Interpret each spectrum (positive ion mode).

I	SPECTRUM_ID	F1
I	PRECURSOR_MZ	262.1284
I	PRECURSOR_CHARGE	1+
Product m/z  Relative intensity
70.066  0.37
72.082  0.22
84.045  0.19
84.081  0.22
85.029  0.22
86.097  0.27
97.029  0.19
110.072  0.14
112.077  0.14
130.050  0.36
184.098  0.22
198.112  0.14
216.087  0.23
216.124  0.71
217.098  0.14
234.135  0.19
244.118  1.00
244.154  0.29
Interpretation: Neutral losses: H2O to 244.118, CH2O2 to 216.124, C2H6O to 216.087, C6H8O6 to 86.097. By mass alone: 130.050 C5H8NO3+, 112.077 C6H10NO+, 110.072 C5H8N3+, 97.029 C5H5O2+, 86.097 C5H12N+, 85.029 C4H5O2+, 84.081 C5H10N+, 84.045 C4H6NO+. No formula scored well. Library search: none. Retention time: 5.2 min.

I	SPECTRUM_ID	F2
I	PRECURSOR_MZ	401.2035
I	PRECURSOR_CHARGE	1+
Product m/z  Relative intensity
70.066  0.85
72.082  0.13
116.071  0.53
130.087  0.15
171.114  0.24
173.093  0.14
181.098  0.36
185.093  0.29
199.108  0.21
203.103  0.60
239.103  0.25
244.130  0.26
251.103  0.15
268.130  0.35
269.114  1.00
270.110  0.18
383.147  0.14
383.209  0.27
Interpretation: By mass alone: 173.093 C7H13N2O3+, 171.114 C8H15N2O2+, 130.087 C6H12NO2+, 116.071 C5H10NO2+, 72.082 C4H10N+, 70.066 C4H8N+. No formula scored well. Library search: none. Retention time: 5.2 min.

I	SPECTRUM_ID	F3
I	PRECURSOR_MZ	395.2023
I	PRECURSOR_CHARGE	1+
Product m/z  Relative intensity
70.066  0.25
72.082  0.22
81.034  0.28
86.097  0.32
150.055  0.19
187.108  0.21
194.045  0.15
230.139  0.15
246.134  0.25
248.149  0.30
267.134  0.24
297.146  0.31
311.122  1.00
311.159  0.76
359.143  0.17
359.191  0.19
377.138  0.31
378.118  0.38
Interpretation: By mass alone: 86.097 C5H12N+, 81.034 C5H5O+, 70.066 C4H8N+. No formula scored well. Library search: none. Retention time: 5.2 min.

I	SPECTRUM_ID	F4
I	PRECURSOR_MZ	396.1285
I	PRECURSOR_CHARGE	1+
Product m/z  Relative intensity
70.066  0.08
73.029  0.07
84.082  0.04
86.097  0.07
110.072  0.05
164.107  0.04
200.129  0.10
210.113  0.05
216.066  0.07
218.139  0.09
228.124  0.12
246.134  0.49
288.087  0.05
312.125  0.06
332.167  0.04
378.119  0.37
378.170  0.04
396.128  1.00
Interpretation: Neutral losses: H2O to 378.119, C6H12O6 to 216.066. By mass alone: 110.072 C5H8N3+, 86.097 C5H12N+, 84.082 C5H10N+, 73.029 C3H5O2+. No formula scored well. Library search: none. Retention time: 5.2 min.

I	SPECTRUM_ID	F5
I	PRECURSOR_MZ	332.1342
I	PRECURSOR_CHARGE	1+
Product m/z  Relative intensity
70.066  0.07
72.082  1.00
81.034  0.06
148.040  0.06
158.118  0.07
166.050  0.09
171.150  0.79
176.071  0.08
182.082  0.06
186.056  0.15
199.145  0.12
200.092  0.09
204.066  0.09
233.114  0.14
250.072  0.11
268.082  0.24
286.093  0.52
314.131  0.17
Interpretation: Neutral losses: C2H6O to 286.093. By mass alone: 158.118 C8H16NO2+, 81.034 C5H5O+, 72.082 C4H10N+, 70.066 C4H8N+. No formula scored well. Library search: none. Retention time: 5.2 min.

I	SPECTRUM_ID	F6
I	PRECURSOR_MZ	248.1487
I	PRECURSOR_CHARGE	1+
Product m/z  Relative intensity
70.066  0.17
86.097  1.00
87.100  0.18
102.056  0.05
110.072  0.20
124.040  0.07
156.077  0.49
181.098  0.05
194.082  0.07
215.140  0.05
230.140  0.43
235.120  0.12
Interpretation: Best ion formula, uncertain: C11H22NO5+. This ion alone may not settle the call. Confidence 0.84. Retention time: 5.2 min.
Assigned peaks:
70.066 = C4H8N+ loss of C7H14O5
86.097 = C5H12N+ loss of C6H10O5
102.056 = C4H8NO2+ loss of C7H14O3
124.040 = C6H6NO2+ loss of C5H16O3
230.140 = C11H20NO4+ loss of H2O

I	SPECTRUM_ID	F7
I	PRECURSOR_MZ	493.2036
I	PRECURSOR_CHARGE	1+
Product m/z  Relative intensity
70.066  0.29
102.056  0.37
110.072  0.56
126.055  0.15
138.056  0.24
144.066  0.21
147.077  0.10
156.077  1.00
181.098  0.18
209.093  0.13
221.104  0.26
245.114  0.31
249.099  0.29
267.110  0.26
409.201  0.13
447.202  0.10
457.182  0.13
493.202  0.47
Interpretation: Likely formula C21H28N6O8 ([M+H]+, ion C21H29N6O8+). Likely class: Polypeptides. Confidence 0.84. Retention time: 5.2 min.
Assigned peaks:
70.066 = C4H8N+
102.056 = C4H8NO2+
110.072 = C5H8N3+
126.055 = C6H8NO2+
138.056 = C7H8NO2+
144.066 = C6H10NO3+
147.077 = C5H11N2O3+
156.077 = C6H10N3O2+
181.098 = C9H13N2O2+
209.093 = C10H13N2O3+
221.104 = C10H13N4O2+
245.114 = C10H17N2O5+
267.110 = C11H15N4O4+
493.202 = precursor

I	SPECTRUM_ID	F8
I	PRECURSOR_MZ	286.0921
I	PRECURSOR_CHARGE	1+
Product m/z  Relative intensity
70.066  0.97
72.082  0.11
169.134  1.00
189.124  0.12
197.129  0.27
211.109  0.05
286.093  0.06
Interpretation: By mass alone: 72.082 C4H10N+, 70.066 C4H8N+. No formula scored well. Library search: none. Retention time: 5.2 min.

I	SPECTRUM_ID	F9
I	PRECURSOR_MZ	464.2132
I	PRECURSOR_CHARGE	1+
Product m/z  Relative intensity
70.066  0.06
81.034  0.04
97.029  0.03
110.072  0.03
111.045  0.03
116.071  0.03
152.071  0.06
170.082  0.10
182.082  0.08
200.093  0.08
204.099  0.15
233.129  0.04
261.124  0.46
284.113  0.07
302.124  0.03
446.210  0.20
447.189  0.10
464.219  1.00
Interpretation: Best ion formula, uncertain: C21H30N5O7+. Confidence 0.55. Retention time: 5.2 min.
Assigned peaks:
70.066 = C4H8N+
81.034 = C5H5O+
97.029 = C5H5O2+
110.072 = C5H8N3+
111.045 = C6H7O2+
116.071 = C5H10NO2+
152.071 = C8H10NO2+
170.082 = C8H12NO3+
182.082 = C9H12NO3+
200.093 = C9H14NO4+
204.099 = C7H14N3O4+
233.129 = C13H17N2O2+
261.124 = C14H17N2O3+
284.113 = C11H16N4O5+•
447.189 = C21H27N4O7+ loss of NH3
464.219 = precursor

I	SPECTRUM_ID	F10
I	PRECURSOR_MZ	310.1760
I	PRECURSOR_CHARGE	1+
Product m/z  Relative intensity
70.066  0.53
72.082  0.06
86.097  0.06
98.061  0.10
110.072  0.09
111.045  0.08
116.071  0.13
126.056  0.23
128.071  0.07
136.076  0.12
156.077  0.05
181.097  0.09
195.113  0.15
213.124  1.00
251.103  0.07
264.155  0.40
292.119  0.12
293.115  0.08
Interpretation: Tentatively Pro-Pro-Pro, O=C(O)C1CCCN1C(=O)C1CCCN1C(=O)C1CCCN1 or a related isomer (C15H23N3O4, [M+H]+). Confidence 0.52. Retention time: 5.2 min.
Candidates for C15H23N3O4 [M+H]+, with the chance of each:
Pro-Pro-Pro, O=C(O)C1CCCN1C(=O)C1CCCN1C(=O)C1CCCN1, p=0.29
something else, p=0.71
Assigned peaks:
70.066 = C4H8N+
72.082 = C4H10N+
86.097 = C5H12N+
98.061 = C5H8NO+
110.072 = C5H8N3+
111.045 = C6H7O2+ loss of C9H17N3O2
116.071 = C5H10NO2+ loss of C10H14N2O2
126.056 = C6H8NO2+ loss of C9H16N2O2
128.071 = C6H10NO2+ loss of C9H14N2O2
136.076 = C8H10NO+ loss of C7H14N2O3
156.077 = C6H10N3O2+ loss of C9H14O2
181.097 = C9H13N2O2+ loss of C6H11NO2
195.113 = C10H15N2O2+ loss of C5H9NO2
213.124 = C10H17N2O3+ loss of C5H7NO
251.103 = C12H15N2O4+ loss of C3H9N

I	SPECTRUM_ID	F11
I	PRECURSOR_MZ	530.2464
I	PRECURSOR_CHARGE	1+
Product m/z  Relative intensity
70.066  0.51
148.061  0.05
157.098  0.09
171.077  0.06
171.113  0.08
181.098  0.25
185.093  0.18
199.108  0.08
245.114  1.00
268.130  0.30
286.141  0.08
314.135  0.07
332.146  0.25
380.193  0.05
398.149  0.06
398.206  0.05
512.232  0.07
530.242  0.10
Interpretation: By mass alone: 171.113 C8H15N2O2+, 171.077 C7H11N2O3+, 157.098 C7H13N2O2+, 148.061 C5H10NO4+, 70.066 C4H8N+. Tentative formulas, best first: C20H41N3O11P+ (score 0.33, explains 90%). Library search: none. Retention time: 5.2 min.

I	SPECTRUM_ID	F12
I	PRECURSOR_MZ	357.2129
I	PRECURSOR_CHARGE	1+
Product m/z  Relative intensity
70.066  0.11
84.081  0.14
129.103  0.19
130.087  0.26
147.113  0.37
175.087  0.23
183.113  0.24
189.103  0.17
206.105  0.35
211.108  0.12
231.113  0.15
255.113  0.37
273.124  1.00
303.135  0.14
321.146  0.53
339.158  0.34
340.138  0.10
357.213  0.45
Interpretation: Best ion formula, uncertain: C16H29N4O5+. The call may need more than this one scan. Retention time: 5.2 min.

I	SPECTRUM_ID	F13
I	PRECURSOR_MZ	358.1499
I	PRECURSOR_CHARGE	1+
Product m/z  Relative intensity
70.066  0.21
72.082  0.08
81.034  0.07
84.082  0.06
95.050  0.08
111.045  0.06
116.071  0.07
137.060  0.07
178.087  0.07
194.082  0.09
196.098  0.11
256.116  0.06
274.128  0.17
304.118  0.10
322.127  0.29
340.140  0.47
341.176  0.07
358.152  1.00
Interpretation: Best ion formula, uncertain: C16H24NO8+. Confidence 0.82. Retention time: 5.2 min.
Assigned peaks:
70.066 = C4H8N+
72.082 = C4H10N+
81.034 = C5H5O+
84.082 = C5H10N+
95.050 = C6H7O+
111.045 = C6H7O2+
116.071 = C5H10NO2+
137.060 = C8H9O2+
178.087 = C10H12NO2+ loss of C6H12O6
194.082 = C10H12NO3+ loss of C6H12O5
196.098 = C10H14NO3+ loss of C6H10O5
304.118 = C16H18NO5+ loss of 3 H2O
340.140 = C16H22NO7+ loss of H2O
358.152 = precursor

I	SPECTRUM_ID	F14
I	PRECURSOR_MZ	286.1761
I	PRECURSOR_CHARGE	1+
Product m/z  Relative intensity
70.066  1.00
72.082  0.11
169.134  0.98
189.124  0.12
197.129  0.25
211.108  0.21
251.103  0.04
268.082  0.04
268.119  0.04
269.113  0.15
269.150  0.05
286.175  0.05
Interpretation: Tentatively Pro-Val-Ala, CC(NC(=O)C(NC(=O)C1CCCN1)C(C)C)C(=O)O or a related isomer (C13H23N3O4, [M+H]+). Likely class: Carboxylic acids and derivatives. Confidence 0.50. Retention time: 5.2 min.
Candidates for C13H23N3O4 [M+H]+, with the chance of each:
Pro-Val-Ala, CC(NC(=O)C(NC(=O)C1CCCN1)C(C)C)C(=O)O, p=0.16
something else, p=0.84
Assigned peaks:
70.066 = C4H8N+
72.082 = C4H10N+
169.134 = C9H17N2O+ loss of C4H7NO3
189.124 = C8H17N2O3+ loss of C5H7NO
197.129 = C10H17N2O2+ loss of C3H7NO2
211.108 = C10H15N2O3+ loss of C3H9NO
286.175 = precursor

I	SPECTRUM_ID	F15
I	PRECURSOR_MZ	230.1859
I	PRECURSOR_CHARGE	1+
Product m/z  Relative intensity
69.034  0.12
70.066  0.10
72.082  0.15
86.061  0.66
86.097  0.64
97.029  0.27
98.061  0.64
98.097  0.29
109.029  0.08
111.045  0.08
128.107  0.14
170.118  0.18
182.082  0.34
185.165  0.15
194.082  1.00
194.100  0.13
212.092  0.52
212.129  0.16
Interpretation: Best ion formula, uncertain: C11H24N3O2+. The call may need more than this one scan. Confidence 0.73. Retention time: 5.2 min.
Assigned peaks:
69.034 = C4H5O+ loss of C7H19N3O
70.066 = C4H8N+ loss of C7H16N2O2
72.082 = C4H10N+ loss of C7H14N2O2
86.061 = C4H8NO+ loss of C7H16N2O
86.097 = C5H12N+ loss of C6H12N2O2
97.029 = C5H5O2+ loss of C6H19N3
98.061 = C5H8NO+ loss of C6H16N2O
98.097 = C6H12N+ loss of C5H12N2O2
109.029 = C6H5O2+ loss of C5H19N3
111.045 = C6H7O2+ loss of C5H17N3
128.107 = C7H14NO+ loss of C4H10N2O
170.118 = C9H16NO2+ loss of C2H8N2
185.165 = C10H21N2O+ loss of CH3NO

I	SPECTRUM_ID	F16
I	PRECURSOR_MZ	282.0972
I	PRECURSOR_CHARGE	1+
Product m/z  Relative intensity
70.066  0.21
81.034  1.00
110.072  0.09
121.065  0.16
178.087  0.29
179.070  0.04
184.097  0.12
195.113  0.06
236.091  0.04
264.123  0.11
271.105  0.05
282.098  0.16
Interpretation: Best ion formula, uncertain: C13H16NO6+. Confidence 0.72. Retention time: 5.2 min.
Assigned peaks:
70.066 = C4H8N+
81.034 = C5H5O+
121.065 = C8H9O+ loss of C5H7NO5
178.087 = C10H12NO2+ loss of C3H4O4
179.070 = C10H11O3+ loss of C3H5NO3
184.097 = C9H14NO3+ loss of C4H2O3
282.098 = precursor

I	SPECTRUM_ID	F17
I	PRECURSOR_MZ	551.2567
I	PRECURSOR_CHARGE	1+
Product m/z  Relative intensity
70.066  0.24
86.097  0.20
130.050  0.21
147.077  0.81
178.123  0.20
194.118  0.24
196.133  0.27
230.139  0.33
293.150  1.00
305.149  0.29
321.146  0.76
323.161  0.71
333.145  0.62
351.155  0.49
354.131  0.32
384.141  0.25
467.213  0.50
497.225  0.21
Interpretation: By mass alone: 147.077 C5H11N2O3+, 130.050 C5H8NO3+, 86.097 C5H12N+, 70.066 C4H8N+. No formula scored well. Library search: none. Retention time: 5.2 min.

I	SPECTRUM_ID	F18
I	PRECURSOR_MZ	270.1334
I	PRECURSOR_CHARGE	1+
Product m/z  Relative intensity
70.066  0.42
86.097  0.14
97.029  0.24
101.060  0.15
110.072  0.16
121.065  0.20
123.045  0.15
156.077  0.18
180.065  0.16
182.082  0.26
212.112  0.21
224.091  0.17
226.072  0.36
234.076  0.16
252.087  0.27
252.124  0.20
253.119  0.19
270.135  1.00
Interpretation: Best ion formula, uncertain: C13H20NO5+. Confidence 0.60. Retention time: 5.2 min.
Assigned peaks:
70.066 = C4H8N+
86.097 = C5H12N+ loss of C8H8O5
97.029 = C5H5O2+ loss of C8H15NO3
101.060 = C5H9O2+ loss of C8H11NO3
121.065 = C8H9O+ loss of C5H11NO4
123.045 = C7H7O2+ loss of C6H13NO3
182.082 = C9H12NO3+ loss of C4H8O2
226.072 = C10H12NO5+ loss of C3H8
252.124 = C13H18NO4+ loss of H2O
270.135 = precursor

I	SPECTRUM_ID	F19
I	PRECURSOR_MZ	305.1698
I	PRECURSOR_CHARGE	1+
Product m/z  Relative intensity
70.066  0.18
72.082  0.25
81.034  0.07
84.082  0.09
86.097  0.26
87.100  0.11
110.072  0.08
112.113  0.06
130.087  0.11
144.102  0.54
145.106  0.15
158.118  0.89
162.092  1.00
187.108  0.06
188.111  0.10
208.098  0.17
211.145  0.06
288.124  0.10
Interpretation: By mass alone: 158.118 C8H16NO2+, 144.102 C7H14NO2+, 130.087 C6H12NO2+, 112.113 C7H14N+, 110.072 C5H8N3+, 86.097 C5H12N+, 84.082 C5H10N+, 81.034 C5H5O+, 72.082 C4H10N+, 70.066 C4H8N+. Tentative formulas, best first: C13H25N2O6+ (score 0.16, explains 80%). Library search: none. Retention time: 5.2 min.

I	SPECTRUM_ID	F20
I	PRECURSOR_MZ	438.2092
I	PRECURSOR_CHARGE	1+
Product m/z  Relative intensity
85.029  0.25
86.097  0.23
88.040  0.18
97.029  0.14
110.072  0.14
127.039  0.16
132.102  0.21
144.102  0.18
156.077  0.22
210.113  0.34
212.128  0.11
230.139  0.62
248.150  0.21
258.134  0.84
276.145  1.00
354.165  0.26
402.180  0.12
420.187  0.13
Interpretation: By mass alone: 156.077 C6H10N3O2+, 144.102 C7H14NO2+, 132.102 C6H14NO2+, 127.039 C6H7O3+, 110.072 C5H8N3+, 97.029 C5H5O2+, 88.040 C3H6NO2+, 86.097 C5H12N+, 85.029 C4H5O2+. No formula scored well. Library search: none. Retention time: 5.2 min.

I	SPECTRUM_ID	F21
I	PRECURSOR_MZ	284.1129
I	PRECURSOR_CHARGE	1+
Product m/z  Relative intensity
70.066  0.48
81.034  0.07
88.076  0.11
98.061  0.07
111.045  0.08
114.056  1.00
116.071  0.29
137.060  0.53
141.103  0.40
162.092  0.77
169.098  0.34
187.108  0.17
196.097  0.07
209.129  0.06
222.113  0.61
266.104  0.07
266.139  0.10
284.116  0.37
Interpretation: Likely formula C13H17NO6 ([M+H]+, ion C13H18NO6+). A better scan would help confirm this. Confidence 0.85. Retention time: 5.2 min.
Assigned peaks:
70.066 = C4H8N+
81.034 = C5H5O+
88.076 = C4H10NO+ loss of C9H8O5
98.061 = C5H8NO+ loss of C8H10O5
111.045 = C6H7O2+ loss of C7H11NO4
114.056 = C5H8NO2+ loss of C8H10O4
116.071 = C5H10NO2+ loss of C8H8O4
137.060 = C8H9O2+ loss of C5H9NO4
162.092 = C10H12NO+ loss of C3H6O5
196.097 = C10H14NO3+ loss of C3H4O3
222.113 = C12H16NO3+ loss of CH2O3
266.104 = C13H16NO5+ loss of H2O
284.116 = precursor

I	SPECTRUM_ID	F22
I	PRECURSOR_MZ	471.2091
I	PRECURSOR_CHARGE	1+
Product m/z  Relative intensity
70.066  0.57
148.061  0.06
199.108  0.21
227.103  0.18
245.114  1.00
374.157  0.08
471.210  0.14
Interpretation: Likely formula C20H30N4O9 ([M+H]+, ion C20H31N4O9+). A better scan would help confirm this. Confidence 0.84. Retention time: 5.2 min.
Assigned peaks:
70.066 = C4H8N+
148.061 = C5H10NO4+
199.108 = C9H15N2O3+
227.103 = C10H15N2O4+
245.114 = C10H17N2O5+
374.157 = C15H24N3O8+ loss of C5H7NO
471.210 = precursor

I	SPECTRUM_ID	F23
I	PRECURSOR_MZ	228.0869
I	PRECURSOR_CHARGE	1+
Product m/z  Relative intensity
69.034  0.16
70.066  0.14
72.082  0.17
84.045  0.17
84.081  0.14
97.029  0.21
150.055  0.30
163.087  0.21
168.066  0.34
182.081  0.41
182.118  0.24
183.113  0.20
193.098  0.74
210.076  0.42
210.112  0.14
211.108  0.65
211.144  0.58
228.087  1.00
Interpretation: Best ion formula, uncertain: C10H14NO5+. Confidence 0.72. Retention time: 5.2 min.
Assigned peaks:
69.034 = C4H5O+ loss of C6H9NO4
70.066 = C4H8N+ loss of C6H6O5
72.082 = C4H10N+ loss of C6H4O5
84.045 = C4H6NO+ loss of C6H8O4
84.081 = C5H10N+ loss of C5H4O5
97.029 = C5H5O2+ loss of C5H9NO3
150.055 = C8H8NO2+ loss of C2H6O3
168.066 = C8H10NO3+ loss of C2H4O2
182.081 = C9H12NO3+ loss of CH2O2
210.076 = C10H12NO4+ loss of H2O
228.087 = precursor

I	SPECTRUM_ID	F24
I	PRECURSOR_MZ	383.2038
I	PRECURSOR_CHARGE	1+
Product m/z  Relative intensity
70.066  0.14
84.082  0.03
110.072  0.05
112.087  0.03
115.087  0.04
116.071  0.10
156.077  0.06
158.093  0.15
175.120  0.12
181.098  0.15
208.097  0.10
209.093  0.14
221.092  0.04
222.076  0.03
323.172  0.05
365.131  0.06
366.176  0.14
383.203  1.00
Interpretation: By mass alone: 158.093 C6H12N3O2+, 156.077 C6H10N3O2+, 116.071 C5H10NO2+, 115.087 C5H11N2O+, 112.087 C5H10N3+, 110.072 C5H8N3+, 70.066 C4H8N+. Tentative formulas, best first: C16H27N6O5+ (score 0.43, explains 82%). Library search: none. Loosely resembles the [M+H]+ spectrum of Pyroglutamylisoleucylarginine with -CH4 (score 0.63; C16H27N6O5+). Retention time: 5.2 min.

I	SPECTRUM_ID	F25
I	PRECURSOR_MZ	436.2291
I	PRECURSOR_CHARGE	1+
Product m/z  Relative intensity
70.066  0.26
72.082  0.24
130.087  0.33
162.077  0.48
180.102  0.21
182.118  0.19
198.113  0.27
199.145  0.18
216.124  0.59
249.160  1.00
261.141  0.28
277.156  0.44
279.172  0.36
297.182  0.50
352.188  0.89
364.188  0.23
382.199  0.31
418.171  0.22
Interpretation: Neutral losses: 3 H2O to 382.199. By mass alone: 162.077 C6H12NO4+, 130.087 C6H12NO2+, 72.082 C4H10N+. No formula scored well. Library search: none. Retention time: 5.2 min.

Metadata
Source given for the study: cereal vinegar sediment (food)
Mass spectrometer: Q Exactive HF-X
Method: positive mode, HSS T3, Q Exactive HF-X
Extract: 80% methanol
Material: cereal vinegar sediment
Data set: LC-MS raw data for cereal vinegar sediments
